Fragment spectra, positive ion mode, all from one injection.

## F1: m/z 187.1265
strong (20-100%): 187.1265 [C9H19N2S+ (precursor)]	88.0217 [C3H6NS+]	83.0858 [C6H11+]
medium (5-20%): 142.0686 [C7H12NS+]	122.9645
weak (0-5%): 152.0361	116.9515	74.0965 [C4H12N+]
Annotation: Tentatively 3-cyclohexyl-1,1-dimethylthiourea, CN(C)C(=S)NC1CCCCC1 (C9H18N2S, [M+H]+). Estimated probability 0.61. RT 9.0 min.
Possible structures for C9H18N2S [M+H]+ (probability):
- 3-cyclohexyl-1,1-dimethylthiourea, CN(C)C(=S)NC1CCCCC1, p=61%
- not listed, p=39%

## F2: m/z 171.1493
strong (20-100%): 171.1494 [C9H19N2O+ (precursor)]	89.0711 [C3H9N2O+]	72.0447 [C3H6NO+]
medium (5-20%): 116.9720	93.0574	92.0496 [C6H6N+]	83.0858 [C6H11+]	55.0546 [C4H7+]
Annotation: Tentatively 3-Cyclohexyl-1,1-dimethylurea, CN(C)C(=O)NC1CCCCC1 (C9H18N2O, [M+H]+). Estimated probability 0.58. RT 9.1 min.
Possible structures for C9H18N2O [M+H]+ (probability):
- 3-Cyclohexyl-1,1-dimethylurea, CN(C)C(=O)NC1CCCCC1, p=58%
- not listed, p=42%

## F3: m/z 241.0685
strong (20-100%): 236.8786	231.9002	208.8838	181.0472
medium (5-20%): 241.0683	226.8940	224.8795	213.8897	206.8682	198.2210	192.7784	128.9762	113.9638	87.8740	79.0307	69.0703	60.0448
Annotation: Ion formula C9H14NaO6+; adduct and structure open. Some main peaks are unassigned, so the spectrum may be mixed. RT 9.2 min.

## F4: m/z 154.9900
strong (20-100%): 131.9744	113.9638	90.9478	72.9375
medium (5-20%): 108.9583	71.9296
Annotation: Likely inorganic or metal-containing ion. Estimated probability 0.80. RT 9.2 min.

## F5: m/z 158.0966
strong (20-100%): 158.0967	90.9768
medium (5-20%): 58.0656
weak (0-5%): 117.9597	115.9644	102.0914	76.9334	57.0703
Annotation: Unknown. RT 9.4 min.

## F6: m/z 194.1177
strong (20-100%): 194.1176 [C11H16NO2+ (precursor)]	135.0440 [C8H7O2+]
medium (5-20%): 58.0656 [C3H8N+]
Annotation: Tentatively (4-carboxyphenyl)methyl-trimethylazanium, C[N+](C)(C)Cc1ccc(C(=O)O)cc1 (C11H16NO2, [M]+). Estimated probability 0.57. RT 9.4 min.
Possible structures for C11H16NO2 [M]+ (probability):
- (4-carboxyphenyl)methyl-trimethylazanium, C[N+](C)(C)Cc1ccc(C(=O)O)cc1, p=57%
- (3-carboxyphenyl)methyl-trimethylazanium, C[N+](C)(C)Cc1cccc(C(=O)O)c1, p=6%
- not listed, p=37%

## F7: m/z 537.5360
strong (20-100%): 282.2795 [C18H36NO+]	281.2948 [C18H37N2+]
medium (5-20%): 314.9182	299.3065 [C18H39N2O+]
Annotation: [M+H]+ of C34H68N2O2; a weak lead is N-[2-(hexadecanoylamino)ethyl]hexadecanamide, CCCCCCCCCCCCCCCC(=O)NCCNC(=O)CCCCCCCCCCCCCCC or something close to it. Estimated probability 0.55. RT 11.5 min.
Possible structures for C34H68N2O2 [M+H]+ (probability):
- N-[2-(hexadecanoylamino)ethyl]hexadecanamide, CCCCCCCCCCCCCCCC(=O)NCCNC(=O)CCCCCCCCCCCCCCC, p=55%
- 2-hexyl-N-[2-(2-hexyldecanoylamino)ethyl]decanamide, CCCCCCCCC(CCCCCC)C(=O)NCCNC(=O)C(CCCCCC)CCCCCCCC, p=4%
- not listed, p=41%

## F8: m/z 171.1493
strong (20-100%): 171.1492 [C9H19N2O+ (precursor)]	89.0711 [C3H9N2O+]	72.0447 [C3H6NO+]
medium (5-20%): 93.0574	83.0856 [C6H11+]
weak (0-5%): 142.1889	106.0163	68.0283
Annotation: C9H19N2O+; most likely C9H18N2O as [M+H]+. No structure assigned. Estimated probability 0.89. RT 11.7 min.
Possible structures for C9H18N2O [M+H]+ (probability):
- 3-Cyclohexyl-1,1-dimethylurea, CN(C)C(=O)NC1CCCCC1, p=28%
- not listed, p=72%

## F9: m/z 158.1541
strong (20-100%): 158.1542 [C9H20NO+ (precursor)]	58.0656 [C3H8N+]
medium (5-20%): 123.1169 [C9H15+]	102.0915 [C5H12NO+]
weak (0-5%): 90.9767	85.0648 [C5H9O+]	81.0700 [C6H9+]	57.0703 [C4H9+]
Annotation: [M+H]+ of C9H19NO, probably 2,2,6,6-Tetramethyl-4-piperidinol, CC1(C)CC(O)CC(C)(C)N1. Estimated probability 0.77. RT 11.7 min.
Possible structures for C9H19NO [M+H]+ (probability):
- 2,2,6,6-Tetramethyl-4-piperidinol, CC1(C)CC(O)CC(C)(C)N1, p=77%
- not listed, p=23%

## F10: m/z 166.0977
strong (20-100%): 166.0974 [C8H12N3O+ (precursor)]	125.0822	124.0871 [C6H10N3+]	115.9642
medium (5-20%): 149.0813	148.0870 [C8H10N3+]	142.9668	133.9748	125.0712 [C6H9N2O+]	116.9721	83.0606 [C4H7N2+]
weak (0-5%): 123.0789	107.0605 [C6H7N2+]
Annotation: C8H12N3O+; most likely C8H11N3O as [M+H]+. No structure assigned. Estimated probability 0.86. RT 11.7 min.
Possible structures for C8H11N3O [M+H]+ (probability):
- N-(2,5-dimethylpyrimidin-4-yl)acetamide, CC(=O)Nc1nc(C)ncc1C (in silico), p=9%
- CC(=O)Nc1cnc(C)nc1C (in silico), p=4%
- CC(=O)Nc1nc(C)cnc1C (in silico), p=4%
- not listed, p=83%

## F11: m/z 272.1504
strong (20-100%): 272.1506 [C14H18N5O+ (precursor)]	230.1403 [C12H16N5+]
medium (5-20%): 231.1251 [C12H15N4O+]
weak (0-5%): 157.9205	102.9134	74.0968 [C4H12N+]
Annotation: Best ion formula, uncertain: C14H18N5O+. A better scan would help confirm this. Estimated probability 0.71. RT 11.7 min.

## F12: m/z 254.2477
strong (20-100%): 254.2481 [C16H32NO+ (precursor)]	212.2379 [C14H30N+]	185.8894	83.0857 [C6H11+]	69.0703 [C5H9+]	60.0447 [C2H6NO+]
medium (5-20%): 186.8873	184.8893	97.1012 [C7H13+]	88.9920	85.1012 [C6H13+]	71.0860 [C5H11+]	64.9778	57.0704 [C4H9+]	55.0545 [C4H7+]
weak (0-5%): 186.9130	74.0923
Annotation: Ion formula C16H32NO+; adduct and structure open. Estimated probability 1.00. RT 11.8 min.
Possible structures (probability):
- N-[(Z)-tetradec-9-enyl]acetamide, CCCCC=CCCCCCCCCNC(C)=O as [M+H]+, p=17%
- N-(3-hydroxytetradecan-2-yl)acetamide, CCCCCCCCCCCC(O)C(C)NC(C)=O as [M+H-H2O]+, p=11%
- not listed, p=72%

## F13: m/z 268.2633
strong (20-100%): 268.2641 [C17H34NO+ (precursor)]	226.2529 [C15H32N+]	97.1013 [C7H13+]	90.9767	83.0857 [C6H11+]	69.0702 [C5H9+]	60.0449 [C2H6NO+]
medium (5-20%): 158.9643	132.9874	125.1329 [C9H17+]	111.1168 [C8H15+]	71.0859 [C5H11+]	64.9779	57.0703 [C4H9+]	55.0547 [C4H7+]
weak (0-5%): 85.1012 [C6H13+]	81.0700 [C6H9+]
Annotation: Best ion formula, uncertain: C17H34NO+. Estimated probability 0.80. RT 11.8 min.
Possible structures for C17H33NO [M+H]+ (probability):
- N-[(E)-pentadec-2-enyl]acetamide, CCCCCCCCCCCCC=CCNC(C)=O, p=37%
- not listed, p=63%

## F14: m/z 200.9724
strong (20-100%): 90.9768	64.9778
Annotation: Likely inorganic or metal-containing ion. A better scan would help confirm this. Estimated probability 0.78. RT 11.8 min.

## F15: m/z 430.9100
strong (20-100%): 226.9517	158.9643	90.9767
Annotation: Likely inorganic or metal-containing ion. Estimated probability 0.80. RT 11.8 min.

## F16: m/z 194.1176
strong (20-100%): 194.1176 [C11H16NO2+ (precursor)]	135.0441 [C8H7O2+]
medium (5-20%): 58.0656 [C3H8N+]
weak (0-5%): 107.0491 [C7H7O+]
Annotation: Tentatively (4-carboxyphenyl)methyl-trimethylazanium, C[N+](C)(C)Cc1ccc(C(=O)O)cc1 (C11H16NO2, [M]+). Estimated probability 0.58. RT 11.8 min.
Possible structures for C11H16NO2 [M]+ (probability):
- (4-carboxyphenyl)methyl-trimethylazanium, C[N+](C)(C)Cc1ccc(C(=O)O)cc1, p=58%
- (3-carboxyphenyl)methyl-trimethylazanium, C[N+](C)(C)Cc1cccc(C(=O)O)c1, p=6%
- not listed, p=36%

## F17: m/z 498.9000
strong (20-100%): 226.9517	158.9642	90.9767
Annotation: Probably not a sample metabolite as such: salt cluster ion, C7H3O10F6Na6+. Estimated probability 0.96. RT 11.8 min.

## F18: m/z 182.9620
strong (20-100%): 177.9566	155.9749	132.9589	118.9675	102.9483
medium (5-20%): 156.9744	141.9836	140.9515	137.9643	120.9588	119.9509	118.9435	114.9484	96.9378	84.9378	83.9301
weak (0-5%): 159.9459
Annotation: Likely inorganic or metal-containing ion. Estimated probability 0.80. RT 11.8 min.

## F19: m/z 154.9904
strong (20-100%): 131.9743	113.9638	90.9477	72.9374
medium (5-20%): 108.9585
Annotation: Likely inorganic or metal-containing ion. Estimated probability 0.80. RT 11.8 min.

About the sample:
Sample origin: Mus musculus
MS platform: Q Exactive
Run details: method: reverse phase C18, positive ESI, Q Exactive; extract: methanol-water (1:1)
Data set: ABX 3D Mouse Plates 1-16
